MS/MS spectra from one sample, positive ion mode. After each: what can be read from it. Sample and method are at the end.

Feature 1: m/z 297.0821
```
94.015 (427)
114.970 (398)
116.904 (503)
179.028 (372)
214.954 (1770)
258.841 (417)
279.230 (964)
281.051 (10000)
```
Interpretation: Reads as siloxane background ion. A better scan would help confirm this. Eluted at 378 s.

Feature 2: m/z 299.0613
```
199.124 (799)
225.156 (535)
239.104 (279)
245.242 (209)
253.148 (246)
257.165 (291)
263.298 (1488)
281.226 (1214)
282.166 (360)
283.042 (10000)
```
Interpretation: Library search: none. Ranked ion formulas (unconfirmed): C13H16ClN2O2S+ 0.27. Eluted at 382 s.

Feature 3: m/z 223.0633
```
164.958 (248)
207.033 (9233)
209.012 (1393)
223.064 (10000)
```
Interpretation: Reads as siloxane background ion. Eluted at 389 s.

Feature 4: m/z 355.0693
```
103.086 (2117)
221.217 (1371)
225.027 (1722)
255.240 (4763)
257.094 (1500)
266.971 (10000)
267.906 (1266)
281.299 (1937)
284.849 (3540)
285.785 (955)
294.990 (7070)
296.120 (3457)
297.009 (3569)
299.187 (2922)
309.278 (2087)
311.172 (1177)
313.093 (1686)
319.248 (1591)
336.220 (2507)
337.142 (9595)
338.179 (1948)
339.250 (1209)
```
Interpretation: Reads as siloxane background ion. A better scan would help confirm this. Eluted at 396 s.

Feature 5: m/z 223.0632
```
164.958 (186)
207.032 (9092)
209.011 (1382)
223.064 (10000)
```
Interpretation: Reads as siloxane background ion. Eluted at 443 s.

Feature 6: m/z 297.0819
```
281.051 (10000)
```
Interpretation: Reads as siloxane background ion. A better scan would help confirm this. Eluted at 445 s.

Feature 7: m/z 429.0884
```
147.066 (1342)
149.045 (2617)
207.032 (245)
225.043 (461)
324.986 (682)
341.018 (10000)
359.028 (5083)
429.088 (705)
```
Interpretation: Reads as siloxane background ion. Eluted at 449 s.

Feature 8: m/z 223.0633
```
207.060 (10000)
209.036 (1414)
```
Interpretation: Reads as siloxane background ion. A better scan would help confirm this. Eluted at 452 s.

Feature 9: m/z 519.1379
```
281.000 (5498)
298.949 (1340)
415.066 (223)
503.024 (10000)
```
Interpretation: Reads as siloxane background ion. A better scan would help confirm this. Eluted at 520 s.

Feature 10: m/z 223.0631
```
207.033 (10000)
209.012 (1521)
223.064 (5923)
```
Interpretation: Reads as siloxane background ion. Eluted at 521 s.

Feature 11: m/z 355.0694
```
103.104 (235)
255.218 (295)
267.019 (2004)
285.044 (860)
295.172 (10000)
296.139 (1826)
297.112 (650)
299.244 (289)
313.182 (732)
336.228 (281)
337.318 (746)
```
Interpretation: Reads as siloxane background ion. A better scan would help confirm this. Eluted at 549 s.

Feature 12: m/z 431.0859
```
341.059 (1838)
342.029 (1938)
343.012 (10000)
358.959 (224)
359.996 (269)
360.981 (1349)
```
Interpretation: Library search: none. Ranked ion formulas (unconfirmed): C15H19N4O9S+ 0.13. Eluted at 565 s.

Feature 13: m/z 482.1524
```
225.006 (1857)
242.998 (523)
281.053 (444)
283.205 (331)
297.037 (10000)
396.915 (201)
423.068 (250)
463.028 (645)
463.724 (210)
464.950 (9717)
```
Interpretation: Reads as siloxane background ion. A better scan would help confirm this. Eluted at 572 s.

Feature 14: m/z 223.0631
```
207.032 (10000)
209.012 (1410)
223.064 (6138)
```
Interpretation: Reads as siloxane background ion. A better scan would help confirm this. Eluted at 613 s.

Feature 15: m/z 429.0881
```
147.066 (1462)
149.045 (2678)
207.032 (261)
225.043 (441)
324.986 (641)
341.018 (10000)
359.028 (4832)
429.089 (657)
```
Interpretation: Reads as siloxane background ion. Eluted at 617 s.

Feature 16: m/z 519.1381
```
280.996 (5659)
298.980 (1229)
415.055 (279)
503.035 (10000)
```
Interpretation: Reads as siloxane background ion. A better scan would help confirm this. Eluted at 669 s.

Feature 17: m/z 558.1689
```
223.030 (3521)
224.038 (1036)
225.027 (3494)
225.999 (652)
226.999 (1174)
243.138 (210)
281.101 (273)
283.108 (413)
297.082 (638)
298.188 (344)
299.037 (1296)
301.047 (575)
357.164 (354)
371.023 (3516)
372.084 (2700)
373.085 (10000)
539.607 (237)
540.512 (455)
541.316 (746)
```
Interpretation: Reads as siloxane background ion. A better scan would help confirm this. Eluted at 680 s.

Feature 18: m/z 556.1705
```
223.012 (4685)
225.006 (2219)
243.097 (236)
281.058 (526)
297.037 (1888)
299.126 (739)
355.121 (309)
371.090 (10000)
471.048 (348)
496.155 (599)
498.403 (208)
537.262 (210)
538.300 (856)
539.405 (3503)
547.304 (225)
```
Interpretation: Reads as siloxane background ion. A better scan would help confirm this. Eluted at 688 s.

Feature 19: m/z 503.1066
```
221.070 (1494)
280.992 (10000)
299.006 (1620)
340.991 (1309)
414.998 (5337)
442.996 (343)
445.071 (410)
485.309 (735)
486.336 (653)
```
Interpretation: Reads as siloxane background ion. A better scan would help confirm this. Eluted at 701 s.

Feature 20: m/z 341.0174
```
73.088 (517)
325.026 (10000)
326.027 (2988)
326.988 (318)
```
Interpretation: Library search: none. Ranked ion formulas (unconfirmed): C14H14ClN2O2S2+ 0.24. Eluted at 720 s.

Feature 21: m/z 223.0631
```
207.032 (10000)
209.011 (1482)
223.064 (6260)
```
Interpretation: Reads as siloxane background ion. Eluted at 723 s.

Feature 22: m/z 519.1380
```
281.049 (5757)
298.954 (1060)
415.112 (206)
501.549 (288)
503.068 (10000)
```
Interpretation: Reads as siloxane background ion. A better scan would help confirm this. Eluted at 736 s.

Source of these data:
Acquired on: LTQ Velos ETD
Method: lipidomics LC-MS/MS positive mode
Run type: blank
Dataset: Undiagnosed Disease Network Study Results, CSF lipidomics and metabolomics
